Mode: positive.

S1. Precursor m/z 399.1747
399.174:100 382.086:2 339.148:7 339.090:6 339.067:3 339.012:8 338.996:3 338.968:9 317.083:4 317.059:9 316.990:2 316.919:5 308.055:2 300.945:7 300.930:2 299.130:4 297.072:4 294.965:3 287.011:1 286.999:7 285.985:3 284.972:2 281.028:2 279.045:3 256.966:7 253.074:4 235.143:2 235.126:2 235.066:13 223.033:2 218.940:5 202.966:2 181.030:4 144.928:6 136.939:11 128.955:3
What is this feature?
Best ion formula, uncertain: C21H28NaO6+. Another ion of the same compound would help confirm this. tR 26 s.

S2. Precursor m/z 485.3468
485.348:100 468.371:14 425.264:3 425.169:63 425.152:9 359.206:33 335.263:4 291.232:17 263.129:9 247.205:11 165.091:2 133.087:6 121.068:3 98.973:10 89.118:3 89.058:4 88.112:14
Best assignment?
Best ion formula, uncertain: C27H49O7+. A better scan would help confirm this. tR 94 s.

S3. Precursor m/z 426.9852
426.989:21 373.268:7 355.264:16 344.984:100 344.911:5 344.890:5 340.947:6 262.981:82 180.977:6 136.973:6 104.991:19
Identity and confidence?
Reads as inorganic or metal-containing ion. Confidence 0.80. tR 27 s.

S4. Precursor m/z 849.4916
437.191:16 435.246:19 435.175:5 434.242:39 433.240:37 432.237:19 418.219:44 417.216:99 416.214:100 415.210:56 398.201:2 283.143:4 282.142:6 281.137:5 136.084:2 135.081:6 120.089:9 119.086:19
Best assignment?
By mass alone: 135.081 C9H11O+, 119.086 C9H11+. No confident formula. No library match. tR 45 s.

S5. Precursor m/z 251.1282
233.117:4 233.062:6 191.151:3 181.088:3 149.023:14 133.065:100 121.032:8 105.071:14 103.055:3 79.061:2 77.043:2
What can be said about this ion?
Likely formula C14H18O4 ([M+H]+, ion C14H19O4+). Class: Benzene and substituted derivatives. Confidence 0.80. tR 58 s.
Assigned peaks: 149.023 C8H5O3+ | 133.065 C9H9O+ | 105.071 C8H9+

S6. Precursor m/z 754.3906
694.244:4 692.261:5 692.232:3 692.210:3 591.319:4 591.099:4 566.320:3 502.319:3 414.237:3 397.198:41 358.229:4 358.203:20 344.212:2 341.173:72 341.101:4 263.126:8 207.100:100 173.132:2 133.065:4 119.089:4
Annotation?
Ranked ion formulas (unconfirmed): C45H56NO9+ (score 0.09, explains 81%). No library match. tR 75 s.

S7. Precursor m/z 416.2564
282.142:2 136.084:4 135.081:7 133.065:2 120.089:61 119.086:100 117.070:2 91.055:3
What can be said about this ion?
By mass alone: 135.081 C9H11O+, 119.086 C9H11+. No confident formula. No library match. tR 38 s.

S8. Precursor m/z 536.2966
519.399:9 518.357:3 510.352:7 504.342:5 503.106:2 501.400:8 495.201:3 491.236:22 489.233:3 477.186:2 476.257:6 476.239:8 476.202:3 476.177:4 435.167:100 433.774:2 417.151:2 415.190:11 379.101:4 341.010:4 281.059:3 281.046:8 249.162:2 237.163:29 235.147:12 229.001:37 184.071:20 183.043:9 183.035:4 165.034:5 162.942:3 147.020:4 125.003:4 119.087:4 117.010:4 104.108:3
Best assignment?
Ranked ion formulas (unconfirmed): C25H47NO9P+ (score 0.11, explains 76%). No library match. tR 118 s.

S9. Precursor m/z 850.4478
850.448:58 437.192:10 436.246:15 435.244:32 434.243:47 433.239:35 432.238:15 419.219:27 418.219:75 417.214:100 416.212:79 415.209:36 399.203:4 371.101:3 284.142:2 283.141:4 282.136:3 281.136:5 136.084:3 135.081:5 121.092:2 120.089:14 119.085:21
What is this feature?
By mass alone: 135.081 C9H11O+, 119.085 C9H11+. No confident formula. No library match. tR 39 s.

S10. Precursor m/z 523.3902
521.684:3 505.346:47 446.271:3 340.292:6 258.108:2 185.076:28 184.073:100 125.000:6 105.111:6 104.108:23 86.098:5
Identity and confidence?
Best ion formula, uncertain: C27H57NO6P+. The selected precursor is its M+1 isotope peak. Confidence 0.58. tR 110 s.

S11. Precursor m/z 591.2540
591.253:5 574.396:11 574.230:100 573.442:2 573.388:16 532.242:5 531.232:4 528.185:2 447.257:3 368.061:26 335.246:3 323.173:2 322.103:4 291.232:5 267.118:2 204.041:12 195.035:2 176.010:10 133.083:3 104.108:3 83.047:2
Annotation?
Neutral losses: NH3 to 574.230. Ranked ion formulas (unconfirmed): C33H36N4NaO5+ (score 0.15, explains 78%). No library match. tR 77 s.

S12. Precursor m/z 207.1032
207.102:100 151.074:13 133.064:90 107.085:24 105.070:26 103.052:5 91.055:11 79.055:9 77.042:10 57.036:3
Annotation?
By mass alone: 105.070 C8H9+, 91.055 C7H7+, 79.055 C6H7+. No confident formula. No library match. tR 96 s.

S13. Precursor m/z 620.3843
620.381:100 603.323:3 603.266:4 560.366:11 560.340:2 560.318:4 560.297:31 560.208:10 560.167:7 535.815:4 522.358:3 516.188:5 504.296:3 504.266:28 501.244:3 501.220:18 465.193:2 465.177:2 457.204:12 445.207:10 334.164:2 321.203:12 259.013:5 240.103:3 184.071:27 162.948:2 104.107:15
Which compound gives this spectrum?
Best ion formula, uncertain: C31H59NO9P+. A better scan would help confirm this. tR 114 s.

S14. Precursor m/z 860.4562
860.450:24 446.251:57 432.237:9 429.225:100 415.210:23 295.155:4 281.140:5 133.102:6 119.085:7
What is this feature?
By mass alone: 133.102 C10H13+, 119.085 C9H11+. No confident formula. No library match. tR 50 s.

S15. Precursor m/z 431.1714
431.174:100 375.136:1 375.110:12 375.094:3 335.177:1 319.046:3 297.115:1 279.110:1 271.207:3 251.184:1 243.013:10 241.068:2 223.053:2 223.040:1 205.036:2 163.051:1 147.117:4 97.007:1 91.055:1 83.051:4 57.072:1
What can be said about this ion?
Neutral losses: C4H8 to 375.110. By mass alone: 147.117 C11H15+. No confident formula. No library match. tR 86 s.

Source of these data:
Organism or sample type: Homo sapiens
Study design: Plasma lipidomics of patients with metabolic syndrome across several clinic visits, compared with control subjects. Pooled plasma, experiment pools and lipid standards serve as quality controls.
Material: plasma
Clinical group: control
Data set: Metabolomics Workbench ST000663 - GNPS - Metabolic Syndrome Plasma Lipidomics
